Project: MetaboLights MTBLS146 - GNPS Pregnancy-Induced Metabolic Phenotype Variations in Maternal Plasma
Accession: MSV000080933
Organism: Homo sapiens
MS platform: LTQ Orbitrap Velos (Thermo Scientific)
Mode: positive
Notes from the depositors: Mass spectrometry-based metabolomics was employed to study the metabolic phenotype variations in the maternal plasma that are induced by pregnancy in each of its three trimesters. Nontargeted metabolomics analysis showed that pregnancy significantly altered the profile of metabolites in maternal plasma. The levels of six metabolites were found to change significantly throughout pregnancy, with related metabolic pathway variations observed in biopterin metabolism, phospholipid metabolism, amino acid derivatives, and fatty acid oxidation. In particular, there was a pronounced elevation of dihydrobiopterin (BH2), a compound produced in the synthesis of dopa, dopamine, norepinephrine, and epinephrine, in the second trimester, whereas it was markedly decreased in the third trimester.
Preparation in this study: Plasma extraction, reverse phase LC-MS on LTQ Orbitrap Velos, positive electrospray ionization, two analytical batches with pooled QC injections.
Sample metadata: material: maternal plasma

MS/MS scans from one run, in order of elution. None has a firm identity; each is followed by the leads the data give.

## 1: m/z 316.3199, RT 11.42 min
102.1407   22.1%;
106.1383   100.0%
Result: Tentative composition C19H42NO2+. This scan alone may not settle the call. Much of the strong signal is not assigned to this ion.

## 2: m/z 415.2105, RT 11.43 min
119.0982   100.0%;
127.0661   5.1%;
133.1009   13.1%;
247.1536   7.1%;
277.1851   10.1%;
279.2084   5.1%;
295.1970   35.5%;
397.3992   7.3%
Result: Tentative composition C24H31O6+. This scan alone may not settle the call. Much of the strong signal is not assigned to this ion.

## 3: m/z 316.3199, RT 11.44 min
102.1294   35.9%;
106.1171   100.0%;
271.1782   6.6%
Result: Tentative composition C19H42NO2+. This scan alone may not settle the call. Much of the strong signal is not assigned to this ion.

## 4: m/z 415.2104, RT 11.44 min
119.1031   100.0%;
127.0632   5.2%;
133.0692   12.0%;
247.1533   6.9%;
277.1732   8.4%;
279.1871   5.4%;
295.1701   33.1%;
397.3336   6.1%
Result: Tentative composition C24H31O6+. This scan alone may not settle the call. Much of the strong signal is not assigned to this ion.

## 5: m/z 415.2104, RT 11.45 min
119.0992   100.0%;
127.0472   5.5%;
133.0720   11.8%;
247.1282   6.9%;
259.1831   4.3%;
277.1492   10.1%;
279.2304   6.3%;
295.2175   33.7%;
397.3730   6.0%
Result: Tentative composition C24H31O6+. This scan alone may not settle the call. Much of the strong signal is not assigned to this ion.

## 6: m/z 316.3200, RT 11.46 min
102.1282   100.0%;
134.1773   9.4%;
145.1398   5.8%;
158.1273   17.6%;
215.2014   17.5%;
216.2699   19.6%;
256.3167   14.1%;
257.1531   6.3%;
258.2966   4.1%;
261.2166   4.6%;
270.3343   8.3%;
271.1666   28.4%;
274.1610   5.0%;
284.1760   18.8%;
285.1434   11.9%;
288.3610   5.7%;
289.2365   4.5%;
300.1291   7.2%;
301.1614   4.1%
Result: Tentative composition C19H42NO2+.
Peaks: 102.1282 = C6H16N+ | 215.2014 = C13H27O2+

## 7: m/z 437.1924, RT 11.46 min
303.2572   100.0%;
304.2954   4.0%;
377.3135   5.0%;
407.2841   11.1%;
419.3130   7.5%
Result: Tentative composition C24H30NaO6+. Another ion of the same compound would help confirm this. Much of the strong signal is not assigned to this ion.

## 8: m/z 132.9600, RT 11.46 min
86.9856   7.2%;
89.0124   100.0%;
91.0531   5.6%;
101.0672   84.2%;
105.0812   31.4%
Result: Likely inorganic or metal-containing ion. This scan alone may not settle the call.

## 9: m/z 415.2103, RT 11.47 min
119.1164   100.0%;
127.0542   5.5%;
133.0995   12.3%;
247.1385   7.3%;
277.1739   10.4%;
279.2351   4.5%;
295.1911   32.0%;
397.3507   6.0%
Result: Tentative composition C24H31O6+. This scan alone may not settle the call. Much of the strong signal is not assigned to this ion.

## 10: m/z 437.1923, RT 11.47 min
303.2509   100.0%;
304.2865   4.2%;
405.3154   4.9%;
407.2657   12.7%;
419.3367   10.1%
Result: Tentative composition C24H30NaO6+. Another ion of the same compound would help confirm this. Much of the strong signal is not assigned to this ion.

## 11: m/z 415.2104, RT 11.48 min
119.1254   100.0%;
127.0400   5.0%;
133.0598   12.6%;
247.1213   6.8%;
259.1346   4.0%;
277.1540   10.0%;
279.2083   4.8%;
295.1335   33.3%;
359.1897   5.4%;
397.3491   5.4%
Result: Tentative composition C24H31O6+. This scan alone may not settle the call. Much of the strong signal is not assigned to this ion.

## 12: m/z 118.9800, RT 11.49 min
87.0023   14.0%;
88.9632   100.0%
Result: Likely inorganic or metal-containing ion. This scan alone may not settle the call.

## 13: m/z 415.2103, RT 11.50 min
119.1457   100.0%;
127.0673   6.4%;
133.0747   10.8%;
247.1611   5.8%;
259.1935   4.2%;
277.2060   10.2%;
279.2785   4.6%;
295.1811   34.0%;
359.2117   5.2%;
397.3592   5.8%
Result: Tentative composition C24H31O6+. This scan alone may not settle the call. Much of the strong signal is not assigned to this ion.

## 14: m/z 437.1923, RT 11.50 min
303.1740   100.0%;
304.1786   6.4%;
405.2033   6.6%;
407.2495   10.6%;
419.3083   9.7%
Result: Tentative composition C24H30NaO6+. Another ion of the same compound would help confirm this.

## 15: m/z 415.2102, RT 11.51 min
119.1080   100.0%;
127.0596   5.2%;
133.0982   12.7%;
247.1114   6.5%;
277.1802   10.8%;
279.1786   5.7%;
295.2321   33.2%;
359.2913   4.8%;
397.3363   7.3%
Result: Tentative composition C24H31O6+. This scan alone may not settle the call.
Peaks: 119.1080 = C6H15O2+ | 277.1802 = C17H25O3+

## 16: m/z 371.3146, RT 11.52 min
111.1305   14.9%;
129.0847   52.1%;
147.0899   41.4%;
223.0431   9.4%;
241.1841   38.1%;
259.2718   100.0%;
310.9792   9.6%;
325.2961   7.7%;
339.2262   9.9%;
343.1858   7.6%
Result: Tentative composition C22H43O4+. This scan alone may not settle the call. Much of the strong signal is not assigned to this ion.

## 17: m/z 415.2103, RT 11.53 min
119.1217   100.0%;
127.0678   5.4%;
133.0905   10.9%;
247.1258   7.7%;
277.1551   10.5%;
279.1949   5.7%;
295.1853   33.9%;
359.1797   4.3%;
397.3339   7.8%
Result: Tentative composition C24H31O6+. This scan alone may not settle the call. Much of the strong signal is not assigned to this ion.

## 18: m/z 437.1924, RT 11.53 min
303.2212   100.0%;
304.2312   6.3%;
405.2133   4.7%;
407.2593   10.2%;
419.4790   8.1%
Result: Tentative composition C24H30NaO6+. Another ion of the same compound would help confirm this. Much of the strong signal is not assigned to this ion.

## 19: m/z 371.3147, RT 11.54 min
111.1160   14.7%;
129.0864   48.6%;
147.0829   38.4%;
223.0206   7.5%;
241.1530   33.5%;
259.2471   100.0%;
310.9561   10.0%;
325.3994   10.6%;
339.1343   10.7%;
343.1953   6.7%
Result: Tentative composition C22H43O4+. This scan alone may not settle the call. Much of the strong signal is not assigned to this ion.

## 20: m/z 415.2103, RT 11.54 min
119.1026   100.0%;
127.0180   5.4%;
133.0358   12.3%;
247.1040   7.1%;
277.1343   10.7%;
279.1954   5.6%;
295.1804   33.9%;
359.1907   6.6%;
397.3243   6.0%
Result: Tentative composition C24H31O6+. This scan alone may not settle the call. Much of the strong signal is not assigned to this ion.

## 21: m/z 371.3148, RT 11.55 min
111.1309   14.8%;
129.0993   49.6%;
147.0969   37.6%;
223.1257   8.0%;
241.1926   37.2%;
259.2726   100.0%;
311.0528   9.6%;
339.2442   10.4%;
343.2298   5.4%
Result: Tentative composition C22H43O4+. This scan alone may not settle the call. Much of the strong signal is not assigned to this ion.

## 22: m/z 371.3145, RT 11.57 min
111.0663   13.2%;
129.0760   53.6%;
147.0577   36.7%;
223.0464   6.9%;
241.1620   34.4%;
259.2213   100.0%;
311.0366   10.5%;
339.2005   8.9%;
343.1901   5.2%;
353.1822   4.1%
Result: Tentative composition C22H43O4+. This scan alone may not settle the call. Much of the strong signal is not assigned to this ion.
